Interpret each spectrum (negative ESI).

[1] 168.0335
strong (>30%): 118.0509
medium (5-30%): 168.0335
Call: Composition C4H10NO4S-; not identified further. Likely class: Organic sulfuric acids and derivatives. This scan alone may not settle the call.
Peaks: m/z 118.0509 C4H8NO3- (H2OS lost); m/z 168.0335 C4H10NO4S- (precursor)

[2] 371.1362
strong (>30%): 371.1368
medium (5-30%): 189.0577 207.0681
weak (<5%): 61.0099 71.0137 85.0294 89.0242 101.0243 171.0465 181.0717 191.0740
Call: Ion formula probably C14H24FO10-.
Peaks: m/z 61.0099 C2H2FO-; m/z 71.0137 C3H3O2-; m/z 85.0294 C4H5O2-; m/z 89.0242 C3H5O3-; m/z 101.0243 C4H5O3-; m/z 171.0465 C8H8FO3-; m/z 181.0717 C6H13O6-; m/z 189.0577 C8H10FO4-; m/z 207.0681 C8H12FO5-; m/z 371.1368 C14H24FO10- (precursor)

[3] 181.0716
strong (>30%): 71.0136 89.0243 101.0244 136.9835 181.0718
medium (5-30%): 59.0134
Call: Composition C6H13O6-; not identified further. Possibly formed in the source.
Peaks: m/z 59.0134 C2H3O2-; m/z 71.0136 C3H3O2-; m/z 89.0243 C3H5O3- (C3H8O3 lost); m/z 101.0244 C4H5O3- (C2H8O3 lost); m/z 181.0718 C6H13O6- (precursor)

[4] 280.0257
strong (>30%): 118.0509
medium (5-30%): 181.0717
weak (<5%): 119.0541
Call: Likely inorganic or metal-containing ion. This scan alone may not settle the call.

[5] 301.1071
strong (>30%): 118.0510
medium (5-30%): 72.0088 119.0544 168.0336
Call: By mass alone: 118.0510 C4H8NO3-, 72.0088 C2H2NO2-. Tentative formulas, best first: C11H18N4O4P-, score 0.09.

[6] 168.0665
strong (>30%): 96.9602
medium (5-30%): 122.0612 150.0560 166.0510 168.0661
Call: Composition C8H10NO3-; not identified further.

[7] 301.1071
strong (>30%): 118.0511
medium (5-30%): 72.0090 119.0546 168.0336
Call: By mass alone: 118.0511 C4H8NO3-, 72.0090 C2H2NO2-. Tentative formulas, best first: C11H18N4O4P-, score 0.09.

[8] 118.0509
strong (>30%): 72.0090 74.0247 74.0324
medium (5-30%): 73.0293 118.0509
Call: [M-H]- of C4H9NO3; a weak lead is threonine, CC(O)C(N)C(=O)O or something close to it.
Peaks: m/z 72.0090 C2H2NO2- (C2H6O lost); m/z 73.0293 C3H5O2- (CH3NO lost); m/z 74.0247 C2H4NO2- (C2H4O lost); m/z 118.0509 C4H8NO3- (precursor)
Candidates for C4H9NO3 [M-H]-, with the chance of each: threonine, CC(O)C(N)C(=O)O: 0.43; 2,3-dihydroxybutanamide, CC(O)C(O)C(N)=O: 0.06; not listed: 0.51

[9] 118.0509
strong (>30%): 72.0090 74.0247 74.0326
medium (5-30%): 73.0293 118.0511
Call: [M-H]- of C4H9NO3; a weak lead is threonine, CC(O)C(N)C(=O)O or something close to it.
Peaks: m/z 72.0090 C2H2NO2- (C2H6O lost); m/z 73.0293 C3H5O2- (CH3NO lost); m/z 74.0247 C2H4NO2- (C2H4O lost); m/z 118.0511 C4H8NO3- (precursor)
Candidates for C4H9NO3 [M-H]-, with the chance of each: threonine, CC(O)C(N)C(=O)O: 0.43; 2,3-dihydroxybutanamide, CC(O)C(O)C(N)=O: 0.06; not listed: 0.51

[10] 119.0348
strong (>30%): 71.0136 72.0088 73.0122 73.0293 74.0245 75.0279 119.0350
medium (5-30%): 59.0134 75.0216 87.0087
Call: Composition C4H7O4-; not identified further.

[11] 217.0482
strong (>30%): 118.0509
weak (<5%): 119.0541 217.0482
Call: Ion formula probably C6H14ClO6-. This scan alone may not settle the call. Much of the strong signal is not assigned to this ion.

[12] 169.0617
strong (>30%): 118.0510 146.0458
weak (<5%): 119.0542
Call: Composition C7H9N2O3-; not identified further. This scan alone may not settle the call.

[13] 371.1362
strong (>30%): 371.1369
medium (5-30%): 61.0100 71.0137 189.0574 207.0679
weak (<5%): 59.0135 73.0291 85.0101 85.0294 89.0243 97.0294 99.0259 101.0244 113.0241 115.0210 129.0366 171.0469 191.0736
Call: Ion formula probably C14H24FO10-.
Peaks: m/z 59.0135 C2H3O2-; m/z 61.0100 C2H2FO-; m/z 71.0137 C3H3O2-; m/z 73.0291 C3H5O2-; m/z 85.0101 C4H2FO-; m/z 85.0294 C4H5O2-; m/z 89.0243 C3H5O3-; m/z 97.0294 C5H5O2-; m/z 99.0259 C5H4FO-; m/z 101.0244 C4H5O3-; m/z 113.0241 C5H5O3-; m/z 115.0210 C5H4FO2-; m/z 129.0366 C6H6FO2-; m/z 171.0469 C8H8FO3-; m/z 189.0574 C8H10FO4-; m/z 207.0679 C8H12FO5-; m/z 371.1369 C14H24FO10- (precursor)

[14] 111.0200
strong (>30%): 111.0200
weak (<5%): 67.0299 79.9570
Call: Ion C4H3N2O2-, likely [M-H]- of C4H4N2O2; structure open. This scan alone may not settle the call.
Peaks: m/z 67.0299 C3H3N2- (CO2 lost); m/z 111.0200 C4H3N2O2- (precursor)
Candidates for C4H4N2O2 [M-H]-, with the chance of each: 3H-imidazole-4-carboxylic acid, O=C(O)c1c[nH]cn1: 0.31; 1H-pyrazole-5-carboxylic acid, O=C(O)c1cc[nH]n1: 0.09; 1H-pyrazole-4-carboxylic acid, O=C(O)c1cn[nH]c1: 0.08; not listed: 0.52

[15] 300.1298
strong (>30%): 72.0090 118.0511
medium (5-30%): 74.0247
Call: Tentative formulas, best first: C10H22NO9-, score 0.88. Assuming C10H22NO9-: assigned ions: 118.0511 C4H8NO3-, 74.0247 C2H4NO2-, 72.0090 C2H2NO2-.

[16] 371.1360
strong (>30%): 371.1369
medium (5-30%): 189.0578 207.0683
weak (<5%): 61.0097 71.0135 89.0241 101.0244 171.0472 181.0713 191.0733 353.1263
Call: Ion formula probably C14H24FO10-.
Peaks: m/z 61.0097 C2H2FO-; m/z 71.0135 C3H3O2-; m/z 89.0241 C3H5O3-; m/z 101.0244 C4H5O3-; m/z 171.0472 C8H8FO3-; m/z 181.0713 C6H13O6-; m/z 189.0578 C8H10FO4-; m/z 191.0733 C8H12FO4-; m/z 207.0683 C8H12FO5-; m/z 353.1263 C14H22FO9- (H2O lost); m/z 371.1369 C14H24FO10- (precursor)

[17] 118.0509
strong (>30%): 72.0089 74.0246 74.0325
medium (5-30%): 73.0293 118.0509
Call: [M-H]- of C4H9NO3; a weak lead is threonine, CC(O)C(N)C(=O)O or something close to it.
Peaks: m/z 72.0089 C2H2NO2- (C2H6O lost); m/z 73.0293 C3H5O2- (CH3NO lost); m/z 74.0246 C2H4NO2- (C2H4O lost); m/z 118.0509 C4H8NO3- (precursor)
Candidates for C4H9NO3 [M-H]-, with the chance of each: threonine, CC(O)C(N)C(=O)O: 0.43; 2,3-dihydroxybutanamide, CC(O)C(O)C(N)=O: 0.06; not listed: 0.51

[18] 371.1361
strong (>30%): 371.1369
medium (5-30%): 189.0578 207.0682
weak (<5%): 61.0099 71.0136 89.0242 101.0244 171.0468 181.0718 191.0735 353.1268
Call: Ion formula probably C14H24FO10-.
Peaks: m/z 61.0099 C2H2FO-; m/z 71.0136 C3H3O2-; m/z 89.0242 C3H5O3-; m/z 101.0244 C4H5O3-; m/z 171.0468 C8H8FO3-; m/z 181.0718 C6H13O6-; m/z 189.0578 C8H10FO4-; m/z 191.0735 C8H12FO4-; m/z 207.0682 C8H12FO5-; m/z 371.1369 C14H24FO10- (precursor)

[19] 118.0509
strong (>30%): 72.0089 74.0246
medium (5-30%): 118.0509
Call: [M-H]- of C4H9NO3; a weak lead is threonine, CC(O)C(N)C(=O)O or something close to it.
Peaks: m/z 72.0089 C2H2NO2- (C2H6O lost); m/z 74.0246 C2H4NO2- (C2H4O lost); m/z 118.0509 C4H8NO3- (precursor)
Candidates for C4H9NO3 [M-H]-, with the chance of each: threonine, CC(O)C(N)C(=O)O: 0.43; 2,3-dihydroxybutanamide, CC(O)C(O)C(N)=O: 0.06; not listed: 0.51

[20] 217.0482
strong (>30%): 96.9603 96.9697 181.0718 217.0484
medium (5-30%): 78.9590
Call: [M+Cl]- of C6H14O6; probably Mannitol, OCC(O)C(O)C(O)C(O)CO or a near isomer.
Peaks: m/z 78.9590 CClO2-; m/z 96.9697 CH2ClO3-; m/z 181.0718 C6H13O6- (HCl lost); m/z 217.0484 C6H14ClO6- (precursor)
Candidates for C6H14O6 [M+Cl]-, with the chance of each: Mannitol, OCC(O)C(O)C(O)C(O)CO: 0.80; not listed: 0.20

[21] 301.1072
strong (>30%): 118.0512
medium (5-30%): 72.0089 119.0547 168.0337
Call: By mass alone: 118.0512 C4H8NO3-, 72.0089 C2H2NO2-.

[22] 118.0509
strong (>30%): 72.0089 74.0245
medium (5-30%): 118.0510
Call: [M-H]- of C4H9NO3; a weak lead is threonine, CC(O)C(N)C(=O)O or something close to it.
Peaks: m/z 72.0089 C2H2NO2- (C2H6O lost); m/z 74.0245 C2H4NO2- (C2H4O lost); m/z 118.0510 C4H8NO3- (precursor)
Candidates for C4H9NO3 [M-H]-, with the chance of each: threonine, CC(O)C(N)C(=O)O: 0.47; not listed: 0.53

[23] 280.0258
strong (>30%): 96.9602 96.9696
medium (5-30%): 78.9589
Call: Likely inorganic or metal-containing ion.

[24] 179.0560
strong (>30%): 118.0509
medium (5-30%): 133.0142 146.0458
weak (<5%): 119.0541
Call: Composition C6H11O6-; not identified further. This scan alone may not settle the call. Much of the strong signal is not assigned to this ion.

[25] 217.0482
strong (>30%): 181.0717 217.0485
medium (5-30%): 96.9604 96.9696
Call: [M+Cl]- of C6H14O6; probably Mannitol, OCC(O)C(O)C(O)C(O)CO or a near isomer.
Peaks: m/z 96.9696 CH2ClO3-; m/z 181.0717 C6H13O6- (HCl lost); m/z 217.0485 C6H14ClO6- (precursor)
Candidates for C6H14O6 [M+Cl]-, with the chance of each: Mannitol, OCC(O)C(O)C(O)C(O)CO: 0.77; not listed: 0.23
